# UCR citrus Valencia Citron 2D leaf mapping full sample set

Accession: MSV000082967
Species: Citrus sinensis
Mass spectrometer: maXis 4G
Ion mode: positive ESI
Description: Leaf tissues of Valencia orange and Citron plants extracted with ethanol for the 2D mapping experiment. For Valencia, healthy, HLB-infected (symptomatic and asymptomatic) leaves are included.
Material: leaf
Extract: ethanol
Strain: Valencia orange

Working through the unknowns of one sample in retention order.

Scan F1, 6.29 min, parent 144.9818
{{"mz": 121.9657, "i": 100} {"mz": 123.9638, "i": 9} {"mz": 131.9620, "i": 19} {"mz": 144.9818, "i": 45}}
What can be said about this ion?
Likely inorganic or metal-containing ion. Estimated probability 0.80.

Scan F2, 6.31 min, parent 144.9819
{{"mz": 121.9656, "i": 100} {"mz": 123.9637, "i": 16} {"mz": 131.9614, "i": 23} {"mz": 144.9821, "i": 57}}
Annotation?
Likely inorganic or metal-containing ion. Estimated probability 0.80.

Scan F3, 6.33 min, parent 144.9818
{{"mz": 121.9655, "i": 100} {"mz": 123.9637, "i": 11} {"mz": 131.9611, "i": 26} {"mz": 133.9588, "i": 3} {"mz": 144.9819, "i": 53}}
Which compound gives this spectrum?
Likely inorganic or metal-containing ion. Estimated probability 0.80.

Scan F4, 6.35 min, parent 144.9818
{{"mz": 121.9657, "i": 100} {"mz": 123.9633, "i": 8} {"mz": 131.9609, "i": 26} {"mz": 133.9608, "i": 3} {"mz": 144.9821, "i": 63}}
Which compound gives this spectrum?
Likely inorganic or metal-containing ion. Estimated probability 0.80.

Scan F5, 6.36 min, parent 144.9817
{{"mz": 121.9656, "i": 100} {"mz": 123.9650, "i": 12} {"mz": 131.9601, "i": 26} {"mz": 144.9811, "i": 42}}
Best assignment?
Likely inorganic or metal-containing ion. Estimated probability 0.80.

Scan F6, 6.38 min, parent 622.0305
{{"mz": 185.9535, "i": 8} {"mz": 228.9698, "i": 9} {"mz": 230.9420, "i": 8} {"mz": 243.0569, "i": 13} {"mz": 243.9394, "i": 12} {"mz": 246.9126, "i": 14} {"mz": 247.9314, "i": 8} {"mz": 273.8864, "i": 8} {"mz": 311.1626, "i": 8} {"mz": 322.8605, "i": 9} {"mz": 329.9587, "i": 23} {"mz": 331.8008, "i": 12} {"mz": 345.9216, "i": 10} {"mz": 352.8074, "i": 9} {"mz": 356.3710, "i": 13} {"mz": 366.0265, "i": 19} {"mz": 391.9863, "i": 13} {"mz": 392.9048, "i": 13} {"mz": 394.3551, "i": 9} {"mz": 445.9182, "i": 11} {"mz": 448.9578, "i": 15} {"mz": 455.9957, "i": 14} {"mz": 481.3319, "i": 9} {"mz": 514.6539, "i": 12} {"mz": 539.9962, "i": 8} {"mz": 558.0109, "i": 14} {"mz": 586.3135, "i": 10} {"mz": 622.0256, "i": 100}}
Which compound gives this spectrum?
Losses from the precursor: CH2O2 + H2O to 558.0109. Formula: undetermined. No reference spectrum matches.

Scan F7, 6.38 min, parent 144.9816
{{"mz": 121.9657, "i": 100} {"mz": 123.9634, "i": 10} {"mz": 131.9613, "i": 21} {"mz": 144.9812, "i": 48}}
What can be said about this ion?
Likely inorganic or metal-containing ion. Estimated probability 0.80.

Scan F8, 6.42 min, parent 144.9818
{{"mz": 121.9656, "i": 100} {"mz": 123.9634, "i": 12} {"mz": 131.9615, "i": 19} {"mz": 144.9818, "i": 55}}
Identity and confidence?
Likely inorganic or metal-containing ion. Estimated probability 0.80.

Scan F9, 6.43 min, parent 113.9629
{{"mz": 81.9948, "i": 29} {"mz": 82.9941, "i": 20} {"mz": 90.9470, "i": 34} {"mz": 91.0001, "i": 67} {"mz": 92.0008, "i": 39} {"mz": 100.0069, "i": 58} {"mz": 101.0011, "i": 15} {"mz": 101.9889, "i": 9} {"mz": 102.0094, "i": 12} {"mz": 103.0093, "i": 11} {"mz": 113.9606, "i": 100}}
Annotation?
Likely inorganic or metal-containing ion. This scan alone may not settle the call. Estimated probability 0.54.

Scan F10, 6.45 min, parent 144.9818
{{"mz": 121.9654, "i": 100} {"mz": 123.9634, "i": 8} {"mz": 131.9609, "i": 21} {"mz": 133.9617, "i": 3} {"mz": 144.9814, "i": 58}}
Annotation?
Likely inorganic or metal-containing ion. Estimated probability 0.80.

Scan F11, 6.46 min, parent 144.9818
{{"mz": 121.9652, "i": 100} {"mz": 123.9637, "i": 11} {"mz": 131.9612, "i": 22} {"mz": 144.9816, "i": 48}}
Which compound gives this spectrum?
Likely inorganic or metal-containing ion. Estimated probability 0.80.

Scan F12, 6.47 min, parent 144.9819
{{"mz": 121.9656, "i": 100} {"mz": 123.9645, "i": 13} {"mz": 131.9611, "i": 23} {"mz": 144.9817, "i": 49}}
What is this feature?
Likely inorganic or metal-containing ion. Estimated probability 0.80.

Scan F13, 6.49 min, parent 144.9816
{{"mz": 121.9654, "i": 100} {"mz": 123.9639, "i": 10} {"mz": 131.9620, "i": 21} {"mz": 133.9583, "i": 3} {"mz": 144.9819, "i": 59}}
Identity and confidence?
Likely inorganic or metal-containing ion. Estimated probability 0.80.

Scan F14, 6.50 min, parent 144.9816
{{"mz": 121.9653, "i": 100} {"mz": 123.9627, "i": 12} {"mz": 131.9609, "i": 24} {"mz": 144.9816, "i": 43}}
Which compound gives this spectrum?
Likely inorganic or metal-containing ion. Estimated probability 0.80.

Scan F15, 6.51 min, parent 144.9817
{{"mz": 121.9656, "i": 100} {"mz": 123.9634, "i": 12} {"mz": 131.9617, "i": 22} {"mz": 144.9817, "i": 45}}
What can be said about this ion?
Likely inorganic or metal-containing ion. Estimated probability 0.80.
